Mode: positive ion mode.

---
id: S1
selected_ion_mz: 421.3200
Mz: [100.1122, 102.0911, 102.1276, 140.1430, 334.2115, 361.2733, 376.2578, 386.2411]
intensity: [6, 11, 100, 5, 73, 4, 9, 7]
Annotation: Fragments with one fitting formula: 102.1276 C6H16N+, 100.1122 C6H14N+. No confident formula. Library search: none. tR 368 s.

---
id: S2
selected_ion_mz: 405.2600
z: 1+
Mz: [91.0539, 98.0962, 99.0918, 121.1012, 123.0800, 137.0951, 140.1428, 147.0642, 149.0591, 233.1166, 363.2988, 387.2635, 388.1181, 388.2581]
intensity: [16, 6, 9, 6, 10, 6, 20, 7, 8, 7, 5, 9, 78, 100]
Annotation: Fragments with one fitting formula: 140.1428 C9H18N+, 121.1012 C9H13+, 99.0918 C5H11N2+, 98.0962 C6H12N+, 91.0539 C7H7+. Commonly read as 91.0539 (benzyl or tropylium), though other structures fit. No confident formula. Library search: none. tR 369 s.

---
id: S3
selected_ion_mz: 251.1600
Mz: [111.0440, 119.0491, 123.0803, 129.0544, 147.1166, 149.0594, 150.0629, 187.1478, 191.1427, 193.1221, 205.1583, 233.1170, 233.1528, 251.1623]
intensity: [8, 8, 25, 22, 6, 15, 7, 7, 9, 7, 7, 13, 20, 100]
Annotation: No confident formula. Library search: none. tR 371 s.

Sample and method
Organism: Homo sapiens
Acquired on: LTQ Orbitrap Velos
Preparation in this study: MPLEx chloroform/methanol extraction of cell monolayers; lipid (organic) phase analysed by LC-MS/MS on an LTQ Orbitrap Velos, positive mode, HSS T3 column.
Sample: time: 48 h; treatment: mock infection; method: lipidomics LC-MS/MS positive mode, HSS T3 column, LTQ Orbitrap Velos; material: primary human airway epithelial cells
Dataset: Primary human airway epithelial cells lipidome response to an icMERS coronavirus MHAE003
